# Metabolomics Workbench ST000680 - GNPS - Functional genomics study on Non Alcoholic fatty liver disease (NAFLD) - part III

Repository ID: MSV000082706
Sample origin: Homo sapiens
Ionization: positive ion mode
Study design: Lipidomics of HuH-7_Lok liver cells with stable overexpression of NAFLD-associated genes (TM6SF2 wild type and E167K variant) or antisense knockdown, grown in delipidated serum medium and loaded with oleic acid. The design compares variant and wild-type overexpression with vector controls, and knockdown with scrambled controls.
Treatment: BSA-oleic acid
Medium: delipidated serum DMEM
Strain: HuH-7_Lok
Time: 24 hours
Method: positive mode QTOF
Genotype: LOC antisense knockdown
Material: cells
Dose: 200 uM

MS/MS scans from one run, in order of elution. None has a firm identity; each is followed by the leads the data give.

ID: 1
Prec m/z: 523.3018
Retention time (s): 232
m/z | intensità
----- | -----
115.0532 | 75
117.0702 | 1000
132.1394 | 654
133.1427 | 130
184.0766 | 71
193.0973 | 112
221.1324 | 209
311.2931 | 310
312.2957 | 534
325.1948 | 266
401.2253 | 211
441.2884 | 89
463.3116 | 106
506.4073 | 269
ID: Fragments with one fitting formula: 117.0702 C9H9+. Formula: undetermined. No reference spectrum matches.

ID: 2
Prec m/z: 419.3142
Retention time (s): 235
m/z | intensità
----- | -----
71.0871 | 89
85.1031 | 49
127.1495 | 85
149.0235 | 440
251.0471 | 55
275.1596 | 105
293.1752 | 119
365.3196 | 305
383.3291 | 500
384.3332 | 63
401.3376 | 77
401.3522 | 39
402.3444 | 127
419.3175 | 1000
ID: Composition C26H43O4+; not identified further. A better scan would help confirm this.

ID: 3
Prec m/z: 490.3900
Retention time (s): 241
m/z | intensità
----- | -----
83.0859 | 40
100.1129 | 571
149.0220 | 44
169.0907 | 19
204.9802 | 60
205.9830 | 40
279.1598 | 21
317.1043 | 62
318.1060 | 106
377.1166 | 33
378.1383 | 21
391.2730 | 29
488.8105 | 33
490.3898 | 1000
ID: Fragments with one fitting formula: 100.1129 C6H14N+, 83.0859 C6H11+. Ranked ion formulas (unconfirmed): C30H52NO4+ (33% of fragment height). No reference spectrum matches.

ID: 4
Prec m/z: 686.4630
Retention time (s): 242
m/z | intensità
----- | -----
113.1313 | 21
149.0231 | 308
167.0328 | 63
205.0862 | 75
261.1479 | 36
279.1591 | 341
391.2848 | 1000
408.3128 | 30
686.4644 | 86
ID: Ion formula probably C40H64NO8+. This ion alone may not settle the call. (p = 0.70)

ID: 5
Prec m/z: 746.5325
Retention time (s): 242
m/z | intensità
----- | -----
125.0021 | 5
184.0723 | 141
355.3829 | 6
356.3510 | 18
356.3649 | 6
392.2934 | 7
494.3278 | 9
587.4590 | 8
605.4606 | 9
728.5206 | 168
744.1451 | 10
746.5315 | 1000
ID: Losses from the precursor: H2O to 728.5206. Likely the lipid PC 32:2;O (C40H76NO9P, [M+H]+). (p = 0.72)

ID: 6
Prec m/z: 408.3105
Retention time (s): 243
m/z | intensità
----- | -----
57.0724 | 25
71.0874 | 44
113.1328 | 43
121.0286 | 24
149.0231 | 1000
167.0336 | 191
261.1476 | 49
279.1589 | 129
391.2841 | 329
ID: Losses from the precursor: NH3 to 391.2841. Ion C24H42NO4+, likely [M+NH4]+ of C24H38O4; structure open. Class: Benzene and substituted derivatives. (p = 0.87).
Ranked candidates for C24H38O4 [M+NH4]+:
  Bis(2-ethylhexyl) terephthalate, CCCCC(CC)COC(=O)c1ccc(C(=O)OCC(CC)CCCC)cc1: 30%
  bis(2-ethylhexyl) benzene-1,3-dicarboxylate, CCCCC(CC)COC(=O)c1cccc(C(=O)OCC(CC)CCCC)c1: 9%
  dioctyl benzene-1,4-dicarboxylate, CCCCCCCCOC(=O)c1ccc(C(=O)OCCCCCCCC)cc1: 6%
  bis(6-methylheptyl) benzene-1,3-dicarboxylate, CC(C)CCCCCOC(=O)c1cccc(C(=O)OCCCCCC(C)C)c1: 4%
  dioctyl benzene-1,3-dicarboxylate, CCCCCCCCOC(=O)c1cccc(C(=O)OCCCCCCCC)c1: 4%
  something else: 47%

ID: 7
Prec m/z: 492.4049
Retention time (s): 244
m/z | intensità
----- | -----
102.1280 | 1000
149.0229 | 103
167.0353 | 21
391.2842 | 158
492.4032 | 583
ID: Ion formula probably C30H54NO4+. A better scan would help confirm this. (p = 0.79)

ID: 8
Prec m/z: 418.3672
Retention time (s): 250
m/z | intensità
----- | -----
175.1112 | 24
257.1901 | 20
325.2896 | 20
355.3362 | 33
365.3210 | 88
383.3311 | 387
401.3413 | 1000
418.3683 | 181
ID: Losses from the precursor: NH3 to 401.3413, H2O + NH3 to 383.3311. Tentatively 7-Oxocholesterol, CC(C)CCCC(C)C1CCC2C3C(=O)C=C4CC(O)CCC4(C)C3CCC12C (C27H44O2, [M+NH4]+). Class: Steroids and steroid derivatives. (p = 0.53).
Ranked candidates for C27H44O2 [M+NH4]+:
  7-Oxocholesterol, CC(C)CCCC(C)C1CCC2C3C(=O)C=C4CC(O)CCC4(C)C3CCC12C: 53%
  CC(C)CCCC(C)C1CCC2C3CC(O)C4=CC(=O)CCC4(C)C3CCC12C: 11%
  CC(C)CCCC(C)C1CCC2C3CCC45OC4C(=O)CCC5(C)C3CCC12C: 6%
  CC(C)CCCC(C)C1CCC2C3CC(O)=C4CC5OC5CC4(C)C3CCC12C: 3%
  something else: 27%

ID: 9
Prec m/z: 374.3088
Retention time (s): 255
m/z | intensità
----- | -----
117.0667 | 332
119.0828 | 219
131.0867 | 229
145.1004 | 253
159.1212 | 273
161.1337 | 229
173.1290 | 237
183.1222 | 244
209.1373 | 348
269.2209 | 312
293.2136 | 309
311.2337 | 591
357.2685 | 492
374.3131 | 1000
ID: Fragments with one fitting formula: 145.1004 C11H13+. Formula: undetermined. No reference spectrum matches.

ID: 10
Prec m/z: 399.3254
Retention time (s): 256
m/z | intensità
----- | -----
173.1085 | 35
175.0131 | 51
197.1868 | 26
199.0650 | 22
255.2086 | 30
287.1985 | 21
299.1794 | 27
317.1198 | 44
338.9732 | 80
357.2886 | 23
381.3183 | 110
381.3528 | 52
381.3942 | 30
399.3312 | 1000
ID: Formula: undetermined. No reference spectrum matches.

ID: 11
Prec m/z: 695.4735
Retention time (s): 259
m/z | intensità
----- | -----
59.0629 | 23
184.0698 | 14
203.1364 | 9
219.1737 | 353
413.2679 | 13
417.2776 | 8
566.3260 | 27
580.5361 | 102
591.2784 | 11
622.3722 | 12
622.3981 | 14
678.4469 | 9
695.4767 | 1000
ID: Ion formula probably C40H63N4O6+. (p = 0.67)

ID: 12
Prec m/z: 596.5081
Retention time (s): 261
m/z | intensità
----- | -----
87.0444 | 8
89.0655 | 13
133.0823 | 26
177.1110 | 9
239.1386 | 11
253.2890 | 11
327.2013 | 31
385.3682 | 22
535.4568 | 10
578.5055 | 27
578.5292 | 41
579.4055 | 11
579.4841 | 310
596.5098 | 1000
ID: Losses from the precursor: NH3 to 579.4841. Ion formula probably C32H70NO8+. This spectrum alone may not be enough to confirm it. (p = 0.55).
Ranked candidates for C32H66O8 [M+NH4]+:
  CCCCCCCCCCCCCCCCCCOCCOCCOCCOCCOCCOCCOCCO: 28%
  something else: 72%

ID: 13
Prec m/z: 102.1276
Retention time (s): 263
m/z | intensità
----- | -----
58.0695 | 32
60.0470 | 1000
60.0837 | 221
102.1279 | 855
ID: Ion formula probably C6H16N+.

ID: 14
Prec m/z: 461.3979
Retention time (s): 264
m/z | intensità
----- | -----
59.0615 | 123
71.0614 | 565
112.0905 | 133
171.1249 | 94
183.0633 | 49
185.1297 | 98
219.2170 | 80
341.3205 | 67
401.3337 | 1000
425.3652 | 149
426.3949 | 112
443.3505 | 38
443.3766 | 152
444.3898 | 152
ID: Ion formula probably C30H53O3+. A better scan would help confirm this.

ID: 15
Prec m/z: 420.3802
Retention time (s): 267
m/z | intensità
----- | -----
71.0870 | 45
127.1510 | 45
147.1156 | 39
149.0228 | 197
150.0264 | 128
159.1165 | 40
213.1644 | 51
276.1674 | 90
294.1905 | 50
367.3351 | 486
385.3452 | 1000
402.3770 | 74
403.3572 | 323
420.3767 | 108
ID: Ion formula probably C27H50NO2+. This ion alone may not settle the call. (p = 0.73)

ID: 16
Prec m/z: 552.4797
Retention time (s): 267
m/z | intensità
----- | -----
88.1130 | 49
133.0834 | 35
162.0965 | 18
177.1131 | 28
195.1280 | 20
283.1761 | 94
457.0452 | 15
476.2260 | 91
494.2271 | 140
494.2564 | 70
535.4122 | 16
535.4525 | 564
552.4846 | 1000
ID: Losses from the precursor: NH3 to 535.4525. Ion formula probably C30H66NO7+. A better scan would help confirm this.

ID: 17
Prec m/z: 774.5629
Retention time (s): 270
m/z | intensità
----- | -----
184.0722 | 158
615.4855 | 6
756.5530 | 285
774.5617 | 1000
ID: Losses from the precursor: H2O to 756.5530. Ion formula probably C42H81NO9P+. (p = 0.53)

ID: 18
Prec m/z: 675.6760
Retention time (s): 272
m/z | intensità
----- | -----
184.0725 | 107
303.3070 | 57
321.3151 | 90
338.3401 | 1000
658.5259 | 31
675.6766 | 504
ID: Likely the lipid FA 22:1 amide (C22H43NO, [2M+H]+). This ion alone may not settle the call. (p = 0.90)

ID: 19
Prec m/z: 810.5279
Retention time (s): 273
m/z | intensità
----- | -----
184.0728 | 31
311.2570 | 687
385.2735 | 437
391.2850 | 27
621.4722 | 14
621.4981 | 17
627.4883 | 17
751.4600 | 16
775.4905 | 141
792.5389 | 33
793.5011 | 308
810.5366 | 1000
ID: Losses from the precursor: NH3 to 793.5011, H2O + NH3 to 775.4905. Formula: undetermined. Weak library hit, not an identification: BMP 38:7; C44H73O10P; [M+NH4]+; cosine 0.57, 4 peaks.

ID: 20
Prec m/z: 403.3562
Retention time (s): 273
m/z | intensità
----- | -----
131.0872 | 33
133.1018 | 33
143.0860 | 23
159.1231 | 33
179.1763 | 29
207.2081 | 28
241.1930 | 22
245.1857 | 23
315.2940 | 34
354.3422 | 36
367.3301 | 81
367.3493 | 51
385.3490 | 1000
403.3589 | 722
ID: Composition C27H47O2+; not identified further.

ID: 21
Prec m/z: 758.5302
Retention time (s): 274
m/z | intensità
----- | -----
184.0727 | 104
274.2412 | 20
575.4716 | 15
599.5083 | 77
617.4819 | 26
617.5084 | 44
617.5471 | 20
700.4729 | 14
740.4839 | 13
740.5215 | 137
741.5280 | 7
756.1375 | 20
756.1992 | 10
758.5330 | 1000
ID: Losses from the precursor: H2O to 740.5215, C2H8NO4P to 617.5084. Ion formula probably C41H77NO9P+. (p = 0.59)

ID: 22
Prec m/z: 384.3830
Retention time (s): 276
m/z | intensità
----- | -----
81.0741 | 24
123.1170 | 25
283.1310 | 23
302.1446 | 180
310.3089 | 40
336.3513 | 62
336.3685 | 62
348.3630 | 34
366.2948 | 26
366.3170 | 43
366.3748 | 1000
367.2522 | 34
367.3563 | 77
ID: Ranked ion formulas (unconfirmed): C24H50NO2+ (46% of fragment height). The first would be C24H49NO2 as [M+H]+. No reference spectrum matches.

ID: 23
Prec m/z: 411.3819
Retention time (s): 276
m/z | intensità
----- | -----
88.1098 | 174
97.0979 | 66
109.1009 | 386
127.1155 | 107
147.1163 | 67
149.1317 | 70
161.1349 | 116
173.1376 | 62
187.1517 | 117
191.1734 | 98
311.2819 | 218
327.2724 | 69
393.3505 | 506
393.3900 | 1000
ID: Ion formula probably C26H51O3+. A better scan would help confirm this.

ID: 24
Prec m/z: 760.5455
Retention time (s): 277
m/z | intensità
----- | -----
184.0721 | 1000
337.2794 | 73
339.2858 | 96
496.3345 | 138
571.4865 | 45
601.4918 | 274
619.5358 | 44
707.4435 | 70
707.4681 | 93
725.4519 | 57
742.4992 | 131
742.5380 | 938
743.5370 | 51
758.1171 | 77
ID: Losses from the precursor: H2O to 742.5380. Ion formula probably C41H79NO9P+. A better scan would help confirm this. (p = 0.84)

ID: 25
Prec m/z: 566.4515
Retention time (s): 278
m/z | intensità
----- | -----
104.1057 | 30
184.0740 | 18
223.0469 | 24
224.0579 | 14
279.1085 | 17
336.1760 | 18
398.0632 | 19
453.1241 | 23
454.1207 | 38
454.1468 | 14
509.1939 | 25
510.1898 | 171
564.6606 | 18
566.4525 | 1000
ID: Ion formula probably C30H65NO6P+.

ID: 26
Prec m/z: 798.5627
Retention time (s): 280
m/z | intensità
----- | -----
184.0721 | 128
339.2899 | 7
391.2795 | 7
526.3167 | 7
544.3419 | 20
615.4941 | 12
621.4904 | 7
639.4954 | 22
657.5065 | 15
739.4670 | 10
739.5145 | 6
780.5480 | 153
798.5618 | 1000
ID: Ion C44H81NO9P+, likely [M+H]+ of C44H80NO9P; structure open. A better scan would help confirm this. (p = 0.80)

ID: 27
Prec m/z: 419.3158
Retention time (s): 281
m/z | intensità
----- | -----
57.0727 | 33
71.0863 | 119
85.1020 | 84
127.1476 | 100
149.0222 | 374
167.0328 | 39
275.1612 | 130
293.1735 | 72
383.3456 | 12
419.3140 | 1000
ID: [M+H]+ of C26H42O4; probably Diisononyl phthalate, CC(C)CCCCCCOC(=O)c1ccccc1C(=O)OCCCCCCC(C)C or a near isomer. (p = 0.76).
Ranked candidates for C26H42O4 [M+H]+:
  Diisononyl phthalate, CC(C)CCCCCCOC(=O)c1ccccc1C(=O)OCCCCCCC(C)C: 76%
  Bis(3,5,5-trimethylhexyl) phthalate, CC(CCOC(=O)c1ccccc1C(=O)OCCC(C)CC(C)(C)C)CC(C)(C)C: 8%
  something else: 16%

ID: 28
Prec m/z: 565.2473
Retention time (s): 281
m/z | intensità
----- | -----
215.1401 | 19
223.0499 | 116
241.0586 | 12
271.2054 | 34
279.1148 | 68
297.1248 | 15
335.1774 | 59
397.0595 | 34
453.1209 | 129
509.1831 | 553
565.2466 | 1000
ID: Losses from the precursor: C4H8 to 509.1831. Ion formula probably C29H43O7P2+. (p = 0.58)

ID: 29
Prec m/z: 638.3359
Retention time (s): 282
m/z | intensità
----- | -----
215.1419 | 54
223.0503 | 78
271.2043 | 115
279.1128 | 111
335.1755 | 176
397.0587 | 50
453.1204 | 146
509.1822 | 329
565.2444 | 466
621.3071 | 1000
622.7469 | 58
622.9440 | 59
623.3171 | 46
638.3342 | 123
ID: Losses from the precursor: NH3 to 621.3071. Ion formula probably C33H54NO7P2+. (p = 0.59).
Ranked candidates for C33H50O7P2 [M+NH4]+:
  CC(C)(C)c1ccc(OP2OCC3(CO2)COP(=O)(Oc2ccc(C(C)(C)C)cc2C(C)(C)C)OC3)c(C(C)(C)C)c1: 39%
  something else: 61%
